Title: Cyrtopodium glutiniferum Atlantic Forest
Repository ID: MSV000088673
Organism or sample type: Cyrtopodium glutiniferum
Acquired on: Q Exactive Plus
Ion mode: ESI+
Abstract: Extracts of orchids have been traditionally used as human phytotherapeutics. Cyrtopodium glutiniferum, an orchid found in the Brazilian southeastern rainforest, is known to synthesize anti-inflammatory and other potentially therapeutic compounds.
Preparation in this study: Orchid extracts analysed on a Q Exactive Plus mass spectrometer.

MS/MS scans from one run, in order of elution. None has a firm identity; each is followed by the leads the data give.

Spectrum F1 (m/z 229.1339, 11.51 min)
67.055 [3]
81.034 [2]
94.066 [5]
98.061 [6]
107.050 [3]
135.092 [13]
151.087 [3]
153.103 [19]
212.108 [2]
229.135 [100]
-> Tentatively Bacillipyrazine A, Cc1nc(C)c(Cc2ccc(O)cc2)nc1C (C14H16N2O, [M+H]+).
Possible structures for C14H16N2O [M+H]+ (probability): Bacillipyrazine A, Cc1nc(C)c(Cc2ccc(O)cc2)nc1C: 65%; not listed: 35%
Peak assignments: 229.135 precursor; 212.108 C14H14NO+ (loss of NH3); 153.103 C8H13N2O+ (loss of C6H4); 151.087 C8H11N2O+ (loss of C6H6); 135.092 C8H11N2+ (loss of C6H6O); 107.050 C7H7O+ (loss of C7H10N2); 98.061 C5H8NO+ (loss of C9H9N); 94.066 C6H8N+ (loss of C8H9NO); 81.034 C5H5O+ (loss of C9H12N2); 67.055 C5H7+ (loss of C9H10N2O)

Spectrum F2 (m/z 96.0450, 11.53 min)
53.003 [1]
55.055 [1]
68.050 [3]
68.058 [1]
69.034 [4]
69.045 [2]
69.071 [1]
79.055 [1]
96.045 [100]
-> Tentative composition C5H6NO+.
Peak assignments: 96.045 precursor; 69.034 C4H5O+ (loss of HCN); 68.050 C4H6N+ (loss of CO); 53.003 C3HO+ (loss of C2H5N)

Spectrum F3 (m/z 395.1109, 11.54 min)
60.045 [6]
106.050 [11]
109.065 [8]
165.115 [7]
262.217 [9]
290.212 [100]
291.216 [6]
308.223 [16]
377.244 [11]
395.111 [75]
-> The ion is C17H24KO8+. Another ion of the same compound would help confirm this.

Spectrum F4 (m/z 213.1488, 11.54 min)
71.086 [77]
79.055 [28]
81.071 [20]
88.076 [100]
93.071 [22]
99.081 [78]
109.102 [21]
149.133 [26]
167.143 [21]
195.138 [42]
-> Ion C12H21O3+, likely [M+H]+ of C12H20O3; structure open.
Peak assignments: 195.138 C12H19O2+ (loss of H2O); 167.143 C11H19O+ (loss of CH2O2); 149.133 C11H17+ (loss of CH2O2 + H2O); 109.102 C8H13+ (loss of C4H8O3); 99.081 C6H11O+ (loss of C6H10O2); 93.071 C7H9+ (loss of C5H12O3); 81.071 C6H9+ (loss of C6H12O3); 79.055 C6H7+ (loss of C6H14O3); 71.086 C5H11+ (loss of C7H10O3)

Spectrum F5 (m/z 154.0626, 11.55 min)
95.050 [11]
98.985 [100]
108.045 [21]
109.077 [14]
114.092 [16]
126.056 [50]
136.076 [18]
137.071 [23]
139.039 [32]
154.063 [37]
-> Small ions: 139.039 C7H7O3+, 126.056 C6H8NO2+, 108.045 C6H6NO+, 95.050 C6H7O+.

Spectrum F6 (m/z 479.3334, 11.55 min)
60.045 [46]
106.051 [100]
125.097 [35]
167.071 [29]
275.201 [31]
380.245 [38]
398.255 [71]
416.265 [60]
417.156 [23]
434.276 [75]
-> Neutral losses: C2H7N to 434.276. Small ions: 125.097 C8H13O+, 106.051 C3H8NO3+.

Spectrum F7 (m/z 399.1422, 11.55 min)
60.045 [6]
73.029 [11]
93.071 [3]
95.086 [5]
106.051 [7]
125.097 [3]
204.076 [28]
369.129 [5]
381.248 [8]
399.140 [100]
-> Small ions: 125.097 C8H13O+, 106.051 C3H8NO3+, 95.086 C7H11+, 93.071 C7H9+.

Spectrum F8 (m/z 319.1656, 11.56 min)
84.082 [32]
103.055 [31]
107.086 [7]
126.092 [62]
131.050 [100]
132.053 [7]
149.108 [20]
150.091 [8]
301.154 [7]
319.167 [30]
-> Ion C17H23N2O4+, likely [M+H]+ of C17H22N2O4; structure open.
Possible structures for C17H22N2O4 [M+H]+ (probability): CC(=O)NCCCCC(NC(=O)C=Cc1ccccc1)C(=O)O (in silico): 11%; CC(=O)NC(CCCCNC(=O)C=Cc1ccccc1)C(=O)O (in silico): 8%; not listed: 81%
Peak assignments: 319.167 precursor; 150.091 C9H12NO+ (loss of C8H11NO3); 149.108 C9H13N2+ (loss of C8H10O4); 131.050 C9H7O+ (loss of C8H16N2O3); 126.092 C7H12NO+ (loss of C10H11NO3); 107.086 C8H11+; 103.055 C8H7+; 84.082 C5H10N+

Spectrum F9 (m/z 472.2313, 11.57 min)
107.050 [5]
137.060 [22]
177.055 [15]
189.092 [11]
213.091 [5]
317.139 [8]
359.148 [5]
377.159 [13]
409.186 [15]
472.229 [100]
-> Small ions: 107.050 C7H7O+.

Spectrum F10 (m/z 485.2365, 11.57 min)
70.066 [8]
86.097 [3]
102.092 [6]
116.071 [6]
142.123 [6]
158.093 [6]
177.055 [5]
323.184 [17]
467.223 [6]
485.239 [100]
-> Neutral losses: C6H10O5 to 323.184. Small ions: 158.093 C6H12N3O2+, 142.123 C8H16NO+, 116.071 C5H10NO2+, 102.092 C5H12NO+, 86.097 C5H12N+, 70.066 C4H8N+. Commonly read as 86.097 (leucine or isoleucine immonium), 70.066 (proline immonium), though other structures fit. Formula candidates: C20H33N6O8+ 0.09.

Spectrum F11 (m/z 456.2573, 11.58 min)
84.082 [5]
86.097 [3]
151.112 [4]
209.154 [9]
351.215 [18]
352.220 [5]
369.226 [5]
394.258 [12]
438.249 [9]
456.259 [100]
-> Ion C21H39NNaO8+, likely [M+Na]+ of C21H39NO8; structure open.
Peak assignments: 456.259 precursor; 438.249 C21H37NNaO7+ (loss of H2O); 394.258 C20H37NNaO5+ (loss of CH2O3); 369.226 C18H34NaO6+ (loss of C3H5NO2); 209.154 C13H21O2+; 151.112 C10H15O+; 86.097 C5H12N+; 84.082 C5H10N+

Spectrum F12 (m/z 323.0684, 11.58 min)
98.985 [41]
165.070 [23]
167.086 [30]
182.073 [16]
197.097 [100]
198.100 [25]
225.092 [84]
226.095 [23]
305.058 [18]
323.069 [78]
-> Tentative composition C15H16O6P+.
Peak assignments: 323.069 precursor; 305.058 C15H14O5P+ (loss of H2O); 225.092 C15H13O2+ (loss of H3PO4); 197.097 C14H13O+ (loss of CH3O5P); 182.073 C13H10O+•; 167.086 C13H11+ (loss of C2H5O6P); 165.070 C13H9+ (loss of C2H7O6P); 98.985 H4O4P+

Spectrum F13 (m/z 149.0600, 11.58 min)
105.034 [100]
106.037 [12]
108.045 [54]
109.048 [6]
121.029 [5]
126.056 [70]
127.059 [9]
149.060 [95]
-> The ion is C9H9O2+.

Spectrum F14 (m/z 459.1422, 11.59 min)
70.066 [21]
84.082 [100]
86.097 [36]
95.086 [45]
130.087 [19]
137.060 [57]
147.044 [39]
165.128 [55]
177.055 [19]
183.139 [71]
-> Small ions: 130.087 C6H12NO2+, 95.086 C7H11+, 86.097 C5H12N+, 84.082 C5H10N+, 70.066 C4H8N+. Commonly read as 86.097 (leucine or isoleucine immonium), 84.082 (lysine or pipecolate immonium), 70.066 (proline immonium), though other structures fit.

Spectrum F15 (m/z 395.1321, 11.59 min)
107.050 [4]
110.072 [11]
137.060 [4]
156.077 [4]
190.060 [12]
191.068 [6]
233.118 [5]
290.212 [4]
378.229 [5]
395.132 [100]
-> Tentative composition C17H24NaO9+. Another ion of the same compound would help confirm this.
Peak assignments: 395.132 precursor; 233.118 C14H17O3+ (loss of C3H7NaO6); 190.060 C9H11NaO3+•; 137.060 C8H9O2+; 107.050 C7H7O+

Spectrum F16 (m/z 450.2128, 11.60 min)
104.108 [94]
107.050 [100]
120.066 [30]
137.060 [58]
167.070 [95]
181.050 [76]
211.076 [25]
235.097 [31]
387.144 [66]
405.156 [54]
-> Tentative composition C23H32NO8+.
Peak assignments: 405.156 C21H25O8+ (loss of C2H7N); 235.097 C13H15O4+; 211.076 C14H11O2+; 181.050 C9H9O4+; 167.070 C9H11O3+; 137.060 C8H9O2+; 107.050 C7H7O+

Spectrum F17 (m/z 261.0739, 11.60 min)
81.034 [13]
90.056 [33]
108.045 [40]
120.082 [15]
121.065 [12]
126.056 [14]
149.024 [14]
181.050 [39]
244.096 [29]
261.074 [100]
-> Small ions: 126.056 C6H8NO2+, 121.065 C8H9O+, 108.045 C6H6NO+, 90.056 C3H8NO2+, 81.034 C5H5O+.

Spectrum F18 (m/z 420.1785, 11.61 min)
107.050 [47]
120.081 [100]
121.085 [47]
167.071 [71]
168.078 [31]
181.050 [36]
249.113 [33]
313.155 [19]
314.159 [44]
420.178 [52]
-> Small ions: 120.081 C8H10N+, 107.050 C7H7O+. Commonly read as 120.081 (phenylalanine immonium), though other structures fit.

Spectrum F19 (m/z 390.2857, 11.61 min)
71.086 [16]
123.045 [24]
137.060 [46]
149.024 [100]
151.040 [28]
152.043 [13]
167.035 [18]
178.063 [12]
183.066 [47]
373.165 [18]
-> Tentative composition C20H40NO6+. This spectrum alone may not be enough to confirm it.
Peak assignments: 183.066 C9H11O4+; 178.063 C10H10O3+•; 167.035 C8H7O4+; 151.040 C8H7O3+; 149.024 C8H5O3+; 137.060 C8H9O2+; 123.045 C7H7O2+; 71.086 C5H11+

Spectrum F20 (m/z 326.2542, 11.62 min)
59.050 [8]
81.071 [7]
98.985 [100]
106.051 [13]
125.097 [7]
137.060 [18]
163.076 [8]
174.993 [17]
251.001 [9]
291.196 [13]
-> Tentative composition C15H36NO6+. Another ion of the same compound would help confirm this. Much of the strong signal is not assigned to this ion.

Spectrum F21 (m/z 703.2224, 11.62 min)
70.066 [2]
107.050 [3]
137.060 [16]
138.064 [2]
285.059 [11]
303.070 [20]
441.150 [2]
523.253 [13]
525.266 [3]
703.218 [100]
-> Small ions: 107.050 C7H7O+, 70.066 C4H8N+.

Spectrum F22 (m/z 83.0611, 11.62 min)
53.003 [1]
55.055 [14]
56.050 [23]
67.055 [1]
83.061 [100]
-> Tentative composition C4H7N2+.
Possible structures for C4H6N2 [M+H]+ (probability): Fomepizole, Cc1cn[nH]c1: 9%; 4-methylimidazole, Cc1cnc[nH]1: 7%; 1-Methylimidazole, Cn1ccnc1: 5%; 2-Methylimidazole, Cc1ncc[nH]1: 4%; not listed: 75%
Peak assignments: 83.061 precursor; 56.050 C3H6N+ (loss of HCN)

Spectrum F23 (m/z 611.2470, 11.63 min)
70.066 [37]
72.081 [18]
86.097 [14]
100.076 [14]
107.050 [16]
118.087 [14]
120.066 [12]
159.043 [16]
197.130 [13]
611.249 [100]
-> Small ions: 120.066 C4H10NO3+, 118.087 C5H12NO2+, 107.050 C7H7O+, 100.076 C5H10NO+, 86.097 C5H12N+, 72.081 C4H10N+, 70.066 C4H8N+. Commonly read as 86.097 (leucine or isoleucine immonium), 70.066 (proline immonium), though other structures fit.

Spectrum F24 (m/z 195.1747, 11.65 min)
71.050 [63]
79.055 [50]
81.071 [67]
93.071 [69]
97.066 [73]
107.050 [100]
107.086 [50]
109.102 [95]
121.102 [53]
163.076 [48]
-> Ion C13H23O+, likely [M+H]+ of C13H22O; structure open.
Peak assignments: 121.102 C9H13+ (loss of C4H10O); 109.102 C8H13+ (loss of C5H10O); 107.086 C8H11+ (loss of C5H12O); 97.066 C6H9O+ (loss of C7H14); 93.071 C7H9+ (loss of C6H14O); 81.071 C6H9+ (loss of C7H14O); 79.055 C6H7+ (loss of C7H16O); 71.050 C4H7O+ (loss of C9H16)

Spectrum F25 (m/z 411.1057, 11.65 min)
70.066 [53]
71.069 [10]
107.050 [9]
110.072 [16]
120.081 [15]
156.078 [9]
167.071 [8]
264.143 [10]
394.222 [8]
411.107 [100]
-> Small ions: 156.078 C6H10N3O2+, 120.081 C8H10N+, 110.072 C5H8N3+, 107.050 C7H7O+, 70.066 C4H8N+. Commonly read as 120.081 (phenylalanine immonium), 110.072 (histidine immonium), 70.066 (proline immonium), though other structures fit. Formula candidates: C18H15N6O6+ 0.23.

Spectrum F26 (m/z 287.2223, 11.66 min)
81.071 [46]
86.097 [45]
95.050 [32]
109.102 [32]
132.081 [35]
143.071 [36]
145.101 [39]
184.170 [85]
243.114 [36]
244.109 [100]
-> Small ions: 143.071 C7H11O3+, 132.081 C9H10N+, 109.102 C8H13+, 86.097 C5H12N+, 81.071 C6H9+. Commonly read as 86.097 (leucine or isoleucine immonium), though other structures fit.

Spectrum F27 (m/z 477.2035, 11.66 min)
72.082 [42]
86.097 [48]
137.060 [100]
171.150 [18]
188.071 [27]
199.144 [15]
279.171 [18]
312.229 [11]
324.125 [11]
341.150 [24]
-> Small ions: 171.150 C9H19N2O+, 86.097 C5H12N+, 72.082 C4H10N+. Commonly read as 86.097 (leucine or isoleucine immonium), though other structures fit.

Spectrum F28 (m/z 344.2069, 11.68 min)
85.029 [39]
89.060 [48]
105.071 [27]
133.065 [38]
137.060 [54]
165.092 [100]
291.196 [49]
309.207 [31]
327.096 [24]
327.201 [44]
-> Tentative composition C17H30NO6+. This scan alone may not settle the call.
Peak assignments: 165.092 C10H13O2+ (loss of C7H17NO4); 137.060 C8H9O2+; 133.065 C9H9O+; 105.071 C8H9+; 89.060 C4H9O2+; 85.029 C4H5O2+

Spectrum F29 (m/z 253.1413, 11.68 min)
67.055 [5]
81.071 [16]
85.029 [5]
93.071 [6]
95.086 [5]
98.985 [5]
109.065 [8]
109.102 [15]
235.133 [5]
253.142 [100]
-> Tentative composition C12H22NaO4+. This spectrum alone may not be enough to confirm it.
Peak assignments: 253.142 precursor; 109.102 C8H13+ (loss of C4H9NaO4); 109.065 C7H9O+ (loss of C5H13NaO3); 95.086 C7H11+ (loss of C5H11NaO4); 93.071 C7H9+ (loss of C5H13NaO4); 85.029 C4H5O2+ (loss of C8H17NaO2); 81.071 C6H9+ (loss of C6H13NaO4); 67.055 C5H7+ (loss of C7H15NaO4)

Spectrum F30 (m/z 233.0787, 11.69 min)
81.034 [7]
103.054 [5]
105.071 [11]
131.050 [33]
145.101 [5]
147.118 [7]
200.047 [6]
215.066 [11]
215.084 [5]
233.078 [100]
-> Small ions: 105.071 C8H9+, 103.054 C8H7+, 81.034 C5H5O+.

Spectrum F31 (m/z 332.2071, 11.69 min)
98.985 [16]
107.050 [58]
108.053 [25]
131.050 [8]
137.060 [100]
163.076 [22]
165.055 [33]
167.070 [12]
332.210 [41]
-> Tentative composition C16H30NO6+. Another ion of the same compound would help confirm this.
Peak assignments: 332.210 precursor; 167.070 C9H11O3+ (loss of C7H19NO3); 165.055 C9H9O3+ (loss of C7H21NO3); 163.076 C10H11O2+ (loss of C6H19NO4); 137.060 C8H9O2+ (loss of C8H21NO4); 131.050 C9H7O+; 107.050 C7H7O+

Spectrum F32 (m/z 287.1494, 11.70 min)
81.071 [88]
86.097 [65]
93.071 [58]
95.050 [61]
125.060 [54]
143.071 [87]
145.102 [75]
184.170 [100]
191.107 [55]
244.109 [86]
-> Small ions: 143.071 C7H11O3+, 125.060 C7H9O2+, 95.050 C6H7O+, 93.071 C7H9+, 86.097 C5H12N+, 81.071 C6H9+. Commonly read as 86.097 (leucine or isoleucine immonium), though other structures fit.

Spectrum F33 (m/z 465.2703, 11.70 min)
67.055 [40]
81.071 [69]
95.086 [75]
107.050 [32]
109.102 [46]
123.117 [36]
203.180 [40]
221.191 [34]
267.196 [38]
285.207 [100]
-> Ion C22H41O10+, likely [M+H]+ of C22H40O10; structure open.
Peak assignments: 285.207 C16H29O4+ (loss of C6H12O6); 267.196 C16H27O3+ (loss of C6H14O7); 221.191 C15H25O+; 203.180 C15H23+; 123.117 C9H15+; 109.102 C8H13+; 107.050 C7H7O+; 95.086 C7H11+; 81.071 C6H9+; 67.055 C5H7+

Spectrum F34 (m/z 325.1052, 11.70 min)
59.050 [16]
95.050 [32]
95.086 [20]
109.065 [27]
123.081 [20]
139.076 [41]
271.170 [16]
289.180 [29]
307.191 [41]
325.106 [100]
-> Ion C17H18NaO5+, likely [M+Na]+ of C17H18O5; structure open.
Peak assignments: 325.106 precursor; 139.076 C8H11O2+ (loss of C9H7NaO3); 123.081 C8H11O+; 109.065 C7H9O+; 95.086 C7H11+; 95.050 C6H7O+; 59.050 C3H7O+
